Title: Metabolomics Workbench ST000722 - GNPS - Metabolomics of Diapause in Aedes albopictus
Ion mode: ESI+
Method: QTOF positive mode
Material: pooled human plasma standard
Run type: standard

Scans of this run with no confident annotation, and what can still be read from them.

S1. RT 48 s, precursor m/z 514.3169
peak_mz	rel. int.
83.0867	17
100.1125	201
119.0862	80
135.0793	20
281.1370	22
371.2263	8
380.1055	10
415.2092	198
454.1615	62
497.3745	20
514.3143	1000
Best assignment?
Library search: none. Ranked ion formulas (unconfirmed): C30H44NO6+ (58% of fragment height). Fragments with one fitting formula: 119.0862 C9H11+, 100.1125 C6H14N+.

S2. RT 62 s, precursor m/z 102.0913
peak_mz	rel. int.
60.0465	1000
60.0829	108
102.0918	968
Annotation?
Best ion formula, uncertain: C5H12NO+.

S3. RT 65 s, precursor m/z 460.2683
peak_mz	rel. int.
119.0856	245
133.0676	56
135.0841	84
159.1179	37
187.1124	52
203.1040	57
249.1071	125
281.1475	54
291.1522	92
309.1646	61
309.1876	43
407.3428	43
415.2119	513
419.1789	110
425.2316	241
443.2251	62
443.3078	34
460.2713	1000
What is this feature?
Likely formula C26H34O6 ([M+NH4]+, ion C26H38NO6+). This scan alone may not settle the call.
Peaks:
- 119.0856 C9H11+
- 187.1124 C13H15O+
- 415.2119 C24H31O6+ (loss of C2H7N)
- 425.2316 C26H33O5+ (loss of H2O + NH3)
- 460.2713 C26H38NO6+ precursor

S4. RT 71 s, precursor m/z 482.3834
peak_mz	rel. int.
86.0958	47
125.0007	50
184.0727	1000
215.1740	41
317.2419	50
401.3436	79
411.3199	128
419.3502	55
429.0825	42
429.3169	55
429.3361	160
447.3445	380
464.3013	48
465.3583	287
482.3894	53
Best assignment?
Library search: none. No formula scored well. Neutral losses: NH3 to 465.3583, H2O + NH3 to 447.3445.

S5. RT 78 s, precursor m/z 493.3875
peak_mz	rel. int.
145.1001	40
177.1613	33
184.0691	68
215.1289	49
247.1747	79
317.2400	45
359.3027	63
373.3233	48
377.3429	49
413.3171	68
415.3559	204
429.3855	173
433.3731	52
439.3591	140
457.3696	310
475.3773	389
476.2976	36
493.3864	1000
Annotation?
Best ion formula, uncertain: C30H53O5+.
Chance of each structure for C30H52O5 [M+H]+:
- CC(CCC(O)C(C)(C)O)C1CCC2(C)C3=C(CC(O)C12C)C1(C)CC(O)C(O)C(C)(C)C1CC3, p=0.13
- other, p=0.87
Peaks:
- 145.1001 C11H13+
- 215.1289 C11H19O4+
- 377.3429 C25H45O2+
- 415.3559 C28H47O2+ (loss of C2H6O3)
- 439.3591 C30H47O2+ (loss of 3 H2O)
- 457.3696 C30H49O3+ (loss of 2 H2O)
- 475.3773 C30H51O4+ (loss of H2O)
- 493.3864 C30H53O5+ precursor

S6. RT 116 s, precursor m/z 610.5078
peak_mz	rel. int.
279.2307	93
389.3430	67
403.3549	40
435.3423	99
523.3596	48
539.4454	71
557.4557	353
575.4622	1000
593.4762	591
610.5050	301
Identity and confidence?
Likely formula C36H64O6 ([M+NH4]+, ion C36H68NO6+).

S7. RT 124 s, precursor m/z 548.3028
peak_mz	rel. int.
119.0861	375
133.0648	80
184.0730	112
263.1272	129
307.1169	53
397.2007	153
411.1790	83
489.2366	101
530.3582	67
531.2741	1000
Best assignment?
Likely formula C33H38O6 ([M+NH4]+, ion C33H42NO6+). This scan alone may not settle the call.
Peaks:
- 119.0861 C9H11+
- 133.0648 C9H9O+
- 184.0730 C9H12O4+•
- 263.1272 C15H19O4+
- 307.1169 C16H19O6+
- 397.2007 C24H29O5+
- 411.1790 C24H27O6+
- 531.2741 C33H39O6+ (loss of NH3)

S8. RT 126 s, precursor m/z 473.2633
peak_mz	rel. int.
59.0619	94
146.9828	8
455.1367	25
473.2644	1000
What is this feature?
Best ion formula, uncertain: C22H43NaO7P+. Another ion of the same compound would help confirm this.

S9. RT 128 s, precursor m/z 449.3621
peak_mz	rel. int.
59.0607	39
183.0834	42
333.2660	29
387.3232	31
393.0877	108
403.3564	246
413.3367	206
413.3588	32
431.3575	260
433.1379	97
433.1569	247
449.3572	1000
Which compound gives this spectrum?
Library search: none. No formula scored well. Neutral losses: CH2O2 to 403.3564. Fragments with one fitting formula: 59.0607 C2H7N2+.

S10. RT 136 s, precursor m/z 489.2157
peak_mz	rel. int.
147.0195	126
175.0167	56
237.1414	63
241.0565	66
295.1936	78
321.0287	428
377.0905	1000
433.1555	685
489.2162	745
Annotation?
Best ion formula, uncertain: C23H39O7P2+. Another ion of the same compound would help confirm this.
Peaks:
- 147.0195 C5H8O3P+
- 321.0287 C11H15O7P2+
- 377.0905 C15H23O7P2+
- 433.1555 C19H31O7P2+ (loss of C4H8)
- 489.2162 C23H39O7P2+ precursor

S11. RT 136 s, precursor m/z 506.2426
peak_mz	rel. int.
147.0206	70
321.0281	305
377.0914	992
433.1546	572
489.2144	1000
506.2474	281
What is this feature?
Likely formula C23H38O7P2 ([M+NH4]+, ion C23H42NO7P2+).
Chance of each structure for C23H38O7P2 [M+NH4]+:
- CC(C)(C)c1cc(C(C)(C)C)c(OP2OCC3(CO2)COP(=O)(O)OC3)c(C(C)(C)C)c1 (in silico), p=0.18
- other, p=0.82
Peaks:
- 147.0206 C5H8O3P+
- 321.0281 C11H15O7P2+
- 377.0914 C15H23O7P2+
- 433.1546 C19H31O7P2+ (loss of C4H11N)
- 489.2144 C23H39O7P2+ (loss of NH3)
- 506.2474 C23H42NO7P2+ precursor

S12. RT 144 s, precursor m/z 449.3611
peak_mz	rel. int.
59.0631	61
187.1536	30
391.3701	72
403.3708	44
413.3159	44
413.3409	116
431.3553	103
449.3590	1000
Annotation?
Best ion formula, uncertain: C28H49O4+.

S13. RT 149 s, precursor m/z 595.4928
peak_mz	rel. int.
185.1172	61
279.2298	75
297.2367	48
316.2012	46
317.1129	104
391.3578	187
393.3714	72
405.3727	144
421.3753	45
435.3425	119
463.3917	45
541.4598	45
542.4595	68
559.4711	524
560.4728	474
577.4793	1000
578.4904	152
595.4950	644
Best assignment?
Likely formula C36H66O6 ([M+H]+, ion C36H67O6+).
Peaks:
- 185.1172 C10H17O3+
- 279.2298 C18H31O2+
- 391.3578 C26H47O2+
- 393.3714 C26H49O2+
- 405.3727 C27H49O2+
- 463.3917 C33H51O+
- 541.4598 C36H61O3+ (loss of 3 H2O)
- 559.4711 C36H63O4+ (loss of 2 H2O)
- 577.4793 C36H65O5+ (loss of H2O)
- 578.4904 C36H66O5+•
- 595.4950 C36H67O6+ precursor

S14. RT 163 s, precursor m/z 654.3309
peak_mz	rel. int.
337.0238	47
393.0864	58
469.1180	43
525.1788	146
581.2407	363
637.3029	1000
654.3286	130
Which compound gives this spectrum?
Tentatively CC(C)(C)c1ccc(OP2(=O)OCC3(CO2)COP(=O)(Oc2ccc(C(C)(C)C)cc2C(C)(C)C)OC3)c(C(C)(C)C)c1 (C33H50O8P2, [M+NH4]+).
Chance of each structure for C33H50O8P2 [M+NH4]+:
- CC(C)(C)c1ccc(OP2(=O)OCC3(CO2)COP(=O)(Oc2ccc(C(C)(C)C)cc2C(C)(C)C)OC3)c(C(C)(C)C)c1, p=0.63
- other, p=0.37
Peaks:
- 393.0864 C15H23O8P2+
- 469.1180 C21H27O8P2+
- 525.1788 C25H35O8P2+
- 581.2407 C29H43O8P2+ (loss of C4H11N)
- 637.3029 C33H51O8P2+ (loss of NH3)
- 654.3286 C33H54NO8P2+ precursor

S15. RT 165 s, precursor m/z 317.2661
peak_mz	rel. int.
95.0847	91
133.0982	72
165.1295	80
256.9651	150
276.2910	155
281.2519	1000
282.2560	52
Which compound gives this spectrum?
Best ion formula, uncertain: C18H37O4+. This scan alone may not settle the call.

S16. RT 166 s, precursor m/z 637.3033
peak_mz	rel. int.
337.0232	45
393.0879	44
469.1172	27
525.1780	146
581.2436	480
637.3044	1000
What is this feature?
Best ion formula, uncertain: C33H51O8P2+. Another ion of the same compound would help confirm this.
Peaks:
- 337.0232 C11H15O8P2+
- 393.0879 C15H23O8P2+
- 469.1172 C21H27O8P2+
- 525.1780 C25H35O8P2+
- 581.2436 C29H43O8P2+ (loss of C4H8)
- 637.3044 C33H51O8P2+ precursor

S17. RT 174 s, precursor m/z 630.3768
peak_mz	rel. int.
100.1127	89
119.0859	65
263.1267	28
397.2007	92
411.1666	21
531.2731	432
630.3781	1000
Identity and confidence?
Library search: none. No formula scored well. Fragments with one fitting formula: 119.0859 C9H11+, 100.1127 C6H14N+.

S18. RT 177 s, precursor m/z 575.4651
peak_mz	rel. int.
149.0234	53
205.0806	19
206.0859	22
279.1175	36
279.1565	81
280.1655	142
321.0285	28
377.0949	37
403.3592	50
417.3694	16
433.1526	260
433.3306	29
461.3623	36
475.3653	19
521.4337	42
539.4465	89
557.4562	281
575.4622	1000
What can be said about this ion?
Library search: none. No formula scored well. Neutral losses: H2O to 557.4562, 2 H2O to 539.4465, 3 H2O to 521.4337.

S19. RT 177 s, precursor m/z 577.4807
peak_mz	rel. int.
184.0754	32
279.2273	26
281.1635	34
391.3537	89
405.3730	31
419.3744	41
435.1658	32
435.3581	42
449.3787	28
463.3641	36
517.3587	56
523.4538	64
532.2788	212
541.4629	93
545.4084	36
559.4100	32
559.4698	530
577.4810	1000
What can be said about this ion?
Likely formula C36H64O5 ([M+H]+, ion C36H65O5+).
Peaks:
- 405.3730 C27H49O2+
- 419.3744 C24H51O5+
- 523.4538 C36H59O2+ (loss of 3 H2O)
- 541.4629 C36H61O3+ (loss of 2 H2O)
- 559.4698 C36H63O4+ (loss of H2O)
- 577.4810 C36H65O5+ precursor

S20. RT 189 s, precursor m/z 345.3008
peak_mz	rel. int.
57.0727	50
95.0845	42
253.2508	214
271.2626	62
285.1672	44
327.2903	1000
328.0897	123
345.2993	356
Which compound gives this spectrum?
A weak lead: MG 17:0, C20H40O4, [M+H]+.
Peaks:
- 95.0845 C7H11+
- 253.2508 C17H33O+ (loss of C3H8O3)
- 271.2626 C17H35O2+ (loss of C3H6O2)
- 327.2903 C20H39O3+ (loss of H2O)
- 345.2993 C20H41O4+ precursor

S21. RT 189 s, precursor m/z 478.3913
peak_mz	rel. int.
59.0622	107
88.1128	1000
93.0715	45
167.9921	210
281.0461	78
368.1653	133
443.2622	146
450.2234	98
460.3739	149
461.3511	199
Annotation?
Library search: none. Ranked ion formulas (unconfirmed): C29H52NO4+ (37% of fragment height). Fragments with one fitting formula: 88.1128 C5H14N+.

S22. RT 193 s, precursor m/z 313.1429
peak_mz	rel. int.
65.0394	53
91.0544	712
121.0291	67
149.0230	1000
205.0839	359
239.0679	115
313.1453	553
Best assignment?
Likely Benzyl butyl phthalate, CCCCOC(=O)c1ccccc1C(=O)OCc1ccccc1 or a close isomer (C19H20O4, [M+H]+). Class: Benzene and substituted derivatives.
Chance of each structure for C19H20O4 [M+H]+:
- Benzyl butyl phthalate, CCCCOC(=O)c1ccccc1C(=O)OCc1ccccc1, p=0.45
- other, p=0.55
Peaks:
- 65.0394 C5H5+
- 91.0544 C7H7+
- 121.0291 C7H5O2+
- 149.0230 C8H5O3+
- 313.1453 C19H21O4+ precursor

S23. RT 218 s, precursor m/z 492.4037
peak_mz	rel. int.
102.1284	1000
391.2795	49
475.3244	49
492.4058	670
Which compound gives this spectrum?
Best ion formula, uncertain: C30H54NO4+. The call may need more than this one scan.

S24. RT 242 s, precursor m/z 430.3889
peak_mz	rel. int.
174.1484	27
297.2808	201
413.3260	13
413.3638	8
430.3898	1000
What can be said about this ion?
Composition C25H52NO4+; not identified further. This scan alone may not settle the call.

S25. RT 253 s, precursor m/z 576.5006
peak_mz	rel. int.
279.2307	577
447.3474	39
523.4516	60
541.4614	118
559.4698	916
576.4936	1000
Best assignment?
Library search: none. Ranked ion formulas (unconfirmed): C36H66NO4+ (78% of fragment height). Top candidate: [M+NH4]+ of C36H62O4. Assuming C36H66NO4+: fragments: 559.4698 C36H63O4+, 541.4614 C36H61O3+, 523.4516 C36H59O2+, 447.3474 C28H47O4+, 279.2307 C18H31O2+. Neutral losses: H2O + NH3 to 541.4614.
